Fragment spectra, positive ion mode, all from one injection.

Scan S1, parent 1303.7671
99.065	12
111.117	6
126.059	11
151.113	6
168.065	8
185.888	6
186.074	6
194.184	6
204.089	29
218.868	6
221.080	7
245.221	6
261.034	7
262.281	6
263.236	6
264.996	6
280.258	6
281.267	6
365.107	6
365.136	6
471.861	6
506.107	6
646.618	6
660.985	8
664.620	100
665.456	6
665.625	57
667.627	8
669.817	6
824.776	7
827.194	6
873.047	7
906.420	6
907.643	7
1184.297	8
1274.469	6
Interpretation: Fragments with one fitting formula: 111.117 C8H15+, 99.065 C3H7N4+. No formula scored well. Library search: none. Observed at 10.7 min.

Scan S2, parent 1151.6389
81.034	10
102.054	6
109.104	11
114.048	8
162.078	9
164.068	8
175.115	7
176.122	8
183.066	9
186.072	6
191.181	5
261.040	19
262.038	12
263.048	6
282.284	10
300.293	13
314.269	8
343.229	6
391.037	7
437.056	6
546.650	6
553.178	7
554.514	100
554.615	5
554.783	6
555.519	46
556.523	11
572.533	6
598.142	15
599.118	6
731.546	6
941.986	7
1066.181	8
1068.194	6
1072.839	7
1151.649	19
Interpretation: Fragments with one fitting formula: 102.054 C4H8NO2+, 81.034 C5H5O+. No formula scored well. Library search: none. Observed at 10.8 min.

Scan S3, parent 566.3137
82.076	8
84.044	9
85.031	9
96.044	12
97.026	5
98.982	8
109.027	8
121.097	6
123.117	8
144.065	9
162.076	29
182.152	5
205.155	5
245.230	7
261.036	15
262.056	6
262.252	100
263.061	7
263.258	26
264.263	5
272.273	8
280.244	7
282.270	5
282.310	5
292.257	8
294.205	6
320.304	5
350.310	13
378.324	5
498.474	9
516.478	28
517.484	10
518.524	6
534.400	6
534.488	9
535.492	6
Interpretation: Fragments with one fitting formula: 144.065 C6H10NO3+, 123.117 C9H15+, 84.044 C4H6NO+. No formula scored well. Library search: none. Observed at 10.8 min.

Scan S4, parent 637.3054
147.116	10 = C11H15+
189.165	2
239.046	7 = C11H12O4P+
295.109	2
337.024	37
338.029	5
393.086	38 = C15H23O8P2+
394.088	7
469.116	11 = C21H27O8P2+
470.118	3
525.180	42 = C25H35O8P2+
526.183	11
527.186	2
581.243	100 = C29H43O8P2+ loss of C4H8
582.245	31
583.250	7
637.305	28 = C33H51O8P2+ precursor
Interpretation: Best ion formula, uncertain: C33H51O8P2+. Confidence 0.58. Observed at 11.1 min.
Candidates for C33H50O8P2 [M+H]+, with the chance of each: CC(C)(C)c1ccc(OP2(=O)OCC3(CO2)COP(=O)(Oc2ccc(C(C)(C)C)cc2C(C)(C)C)OC3)c(C(C)(C)C)c1 47% | something else 53%

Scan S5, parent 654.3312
85.029	9 = C4H5O2+
109.031	9
123.123	8
126.054	25
138.053	30
139.057	7
144.069	12
145.047	8
163.152	7
168.062	22
181.115	9
186.076	9 = C8H12NO4+
204.084	14
221.041	8
262.251	10 = C18H32N+
277.157	8
280.259	10
281.261	7
298.278	11
337.026	10
369.898	7
384.383	9
393.085	28 = C15H23O8P2+
394.089	11
409.156	8
438.389	7
449.160	8 = C23H31O5P2+
464.920	7
525.180	37 = C25H35O8P2+
526.175	12 = C24H34NO8P2+
527.192	16 = C25H37O8P2+
581.245	100 = C29H43O8P2+ loss of C4H11N
582.243	27
583.234	16
637.304	70 = C33H51O8P2+ loss of NH3
638.303	29 = C32H50NO8P2+ loss of CH4
Interpretation: Best ion formula, uncertain: C33H54NO8P2+. This spectrum alone may not be enough to confirm it. Confidence 0.63. Observed at 11.1 min.

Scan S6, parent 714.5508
85.097	3
91.053	3
93.071	3
94.083	5
95.083	3
97.100	3
107.088	5
109.104	5
119.096	3
121.101	3
123.113	3
127.044	3
133.103	3
134.096	3
193.190	6
233.224	4
245.225	6 = C18H29+
250.251	14 = C17H32N+
251.257	4
260.243	3
262.253	100 = C18H32N+
263.257	28
272.253	7
273.261	3
280.262	17 = C18H34NO+
504.475	7 = C33H62NO2+
516.475	16 = C34H62NO2+
517.475	12 = C38H61+
518.490	6 = C34H64NO2+
519.493	4 = C38H63+
534.486	14 = C34H64NO3+
535.491	10
575.503	3
696.539	9 = C40H74NO8+ loss of H2O
697.540	5
711.420	4
Interpretation: Tentatively the lipid HexCer 34:2;O3 (C40H75NO9, [M+H]+). Confidence 0.51. Observed at 12.5 min.

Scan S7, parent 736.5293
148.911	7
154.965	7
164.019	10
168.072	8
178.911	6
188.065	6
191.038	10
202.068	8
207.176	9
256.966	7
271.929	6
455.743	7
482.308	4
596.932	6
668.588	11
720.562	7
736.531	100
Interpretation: Ion formula C40H75NNaO9+; adduct and structure open. Another ion of the same compound would help confirm this. Observed at 12.5 min.

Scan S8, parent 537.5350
151.984	4
172.089	6
188.033	6
194.112	5
203.050	7
204.060	5
243.083	6
271.850	5
277.260	5
280.862	8
281.295	20 = C18H37N2+
282.279	100 = C18H36NO+
283.282	35
284.289	6
299.301	28
300.319	5
309.038	6
310.311	4
329.157	5
354.969	5
365.102	7
519.502	5
535.323	7
Interpretation: Tentatively N-[2-(hexadecanoylamino)ethyl]hexadecanamide, CCCCCCCCCCCCCCCC(=O)NCCNC(=O)CCCCCCCCCCCCCCC or a related isomer (C34H68N2O2, [M+H]+). Class: Fatty Acyls. Confidence 0.68. Observed at 12.7 min.
Candidates for C34H68N2O2 [M+H]+, with the chance of each: N-[2-(hexadecanoylamino)ethyl]hexadecanamide, CCCCCCCCCCCCCCCC(=O)NCCNC(=O)CCCCCCCCCCCCCCC 68% | something else 32%

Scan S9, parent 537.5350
146.120	4
155.047	3
162.046	4
174.012	5
184.890	3
203.054	6
205.055	4
211.090	4
219.103	4
229.002	4
254.246	3
261.798	3
270.092	4
276.968	5
281.295	19 = C18H37N2+
282.175	3
282.201	3
282.279	100 = C18H36NO+
283.283	25
284.284	4
287.018	3
299.303	15 = C18H39N2O+
300.311	2
310.831	3
362.781	3
365.091	4
381.788	3
497.422	4
534.336	3
535.325	7
537.530	9 = C34H69N2O2+ precursor
Interpretation: C34H69N2O2+; most likely C34H68N2O2 as [M+H]+. No structure assigned. A better scan would help confirm this. Confidence 0.73. Observed at 12.7 min.
Candidates for C34H68N2O2 [M+H]+, with the chance of each: N-[2-(hexadecanoylamino)ethyl]hexadecanamide, CCCCCCCCCCCCCCCC(=O)NCCNC(=O)CCCCCCCCCCCCCCC 18% | 2-hexyl-N-[2-(2-hexyldecanoylamino)ethyl]decanamide, CCCCCCCCC(CCCCCC)C(=O)NCCNC(=O)C(CCCCCC)CCCCCCCC 3% | something else 79%

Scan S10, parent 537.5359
123.114	2
133.868	2
171.016	2
175.078	3
281.297	19
282.228	3
282.279	100 = C18H36NO+
282.346	3
283.177	2
283.284	22
299.304	17 = C18H39N2O+
300.310	9
310.299	3
311.313	2
336.893	2
408.814	2
519.525	3
535.322	3
537.533	5 = C34H69N2O2+ precursor
Interpretation: Tentatively N-[2-(hexadecanoylamino)ethyl]hexadecanamide, CCCCCCCCCCCCCCCC(=O)NCCNC(=O)CCCCCCCCCCCCCCC or a related isomer (C34H68N2O2, [M+H]+). Class: Fatty Acyls. Confidence 0.65. Observed at 12.8 min.
Candidates for C34H68N2O2 [M+H]+, with the chance of each: N-[2-(hexadecanoylamino)ethyl]hexadecanamide, CCCCCCCCCCCCCCCC(=O)NCCNC(=O)CCCCCCCCCCCCCCC 65% | something else 35%

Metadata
Organism or sample type: Solanum tuberosum
Acquired on: maXis Impact
Material: potato tuber
Treatment: Steamed
Method: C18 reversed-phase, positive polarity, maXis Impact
Flesh color: White
Strain: Atlantic
Project: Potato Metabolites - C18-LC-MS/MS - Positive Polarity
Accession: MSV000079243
